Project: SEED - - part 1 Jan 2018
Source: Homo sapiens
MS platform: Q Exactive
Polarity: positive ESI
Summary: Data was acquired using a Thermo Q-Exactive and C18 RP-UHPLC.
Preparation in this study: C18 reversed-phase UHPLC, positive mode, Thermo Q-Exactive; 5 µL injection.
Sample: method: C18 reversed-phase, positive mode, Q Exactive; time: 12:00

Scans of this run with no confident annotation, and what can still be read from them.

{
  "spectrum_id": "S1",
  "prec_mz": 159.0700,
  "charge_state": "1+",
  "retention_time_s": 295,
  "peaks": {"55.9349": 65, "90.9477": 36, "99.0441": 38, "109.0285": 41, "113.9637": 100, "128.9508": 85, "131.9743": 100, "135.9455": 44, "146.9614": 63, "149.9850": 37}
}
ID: No confident match or formula.

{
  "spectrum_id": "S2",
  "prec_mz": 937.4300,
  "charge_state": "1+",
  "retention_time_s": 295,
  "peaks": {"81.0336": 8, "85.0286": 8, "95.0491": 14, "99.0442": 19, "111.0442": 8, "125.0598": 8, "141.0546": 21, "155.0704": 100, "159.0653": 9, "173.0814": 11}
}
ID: By mass alone: 159.0653 C7H11O4+, 155.0704 C8H11O3+, 141.0546 C7H9O3+, 125.0598 C7H9O2+, 111.0442 C6H7O2+, 99.0442 C5H7O2+, 95.0491 C6H7O+, 85.0286 C4H5O2+, 81.0336 C5H5O+.

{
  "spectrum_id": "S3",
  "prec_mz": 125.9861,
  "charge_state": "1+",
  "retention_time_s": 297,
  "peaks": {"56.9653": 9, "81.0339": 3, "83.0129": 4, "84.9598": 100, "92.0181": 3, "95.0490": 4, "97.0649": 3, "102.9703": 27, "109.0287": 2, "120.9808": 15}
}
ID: Reads as calcium adduct ion (CaC3H4NO2+).
